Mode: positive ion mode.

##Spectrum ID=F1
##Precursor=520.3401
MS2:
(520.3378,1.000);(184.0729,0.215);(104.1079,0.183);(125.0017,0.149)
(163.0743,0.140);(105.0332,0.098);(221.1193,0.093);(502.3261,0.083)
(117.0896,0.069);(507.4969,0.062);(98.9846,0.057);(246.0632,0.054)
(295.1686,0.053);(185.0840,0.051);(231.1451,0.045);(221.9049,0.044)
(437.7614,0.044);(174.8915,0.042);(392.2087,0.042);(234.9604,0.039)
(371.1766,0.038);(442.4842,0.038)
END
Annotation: Best ion formula, uncertain: C26H51NO7P+. Estimated probability 0.76. Retention time: 5.7 min.
Peak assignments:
- m/z 98.9846 H4O4P+
- m/z 104.1079 C5H14NO+
- m/z 105.0332 C7H5O+
- m/z 117.0896 C6H13O2+
- m/z 163.0743 C10H11O2+
- m/z 295.1686 C13H28O5P+
- m/z 502.3261 C26H49NO6P+ loss of H2O
- m/z 520.3378 precursor

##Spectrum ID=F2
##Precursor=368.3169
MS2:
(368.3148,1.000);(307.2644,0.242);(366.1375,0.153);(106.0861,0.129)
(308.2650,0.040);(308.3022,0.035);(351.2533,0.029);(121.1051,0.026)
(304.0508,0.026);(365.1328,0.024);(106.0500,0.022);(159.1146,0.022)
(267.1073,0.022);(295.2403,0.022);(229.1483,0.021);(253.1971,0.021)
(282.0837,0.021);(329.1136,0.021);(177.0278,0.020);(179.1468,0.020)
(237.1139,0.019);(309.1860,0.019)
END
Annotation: Best ion formula, uncertain: C22H42NO3+. Estimated probability 0.54. Retention time: 5.7 min.
Peak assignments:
- m/z 106.0500 C3H8NO3+
- m/z 106.0861 C4H12NO2+
- m/z 159.1146 C12H15+
- m/z 307.2644 C20H35O2+ loss of C2H7NO
- m/z 368.3148 precursor

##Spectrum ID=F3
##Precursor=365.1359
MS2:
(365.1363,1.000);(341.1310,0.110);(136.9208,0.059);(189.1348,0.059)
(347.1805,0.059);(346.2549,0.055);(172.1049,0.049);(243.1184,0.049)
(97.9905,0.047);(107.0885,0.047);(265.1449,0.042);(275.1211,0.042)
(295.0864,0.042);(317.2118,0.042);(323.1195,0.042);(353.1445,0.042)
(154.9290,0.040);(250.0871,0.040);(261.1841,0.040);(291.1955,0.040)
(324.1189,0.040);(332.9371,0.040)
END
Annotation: Best ion formula, uncertain: C20H22NaO5+. This ion alone may not settle the call. Retention time: 5.6 min.

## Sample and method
Organism: Homo sapiens
Instrument: maXis
Sample metadata: material: skin swab
Title: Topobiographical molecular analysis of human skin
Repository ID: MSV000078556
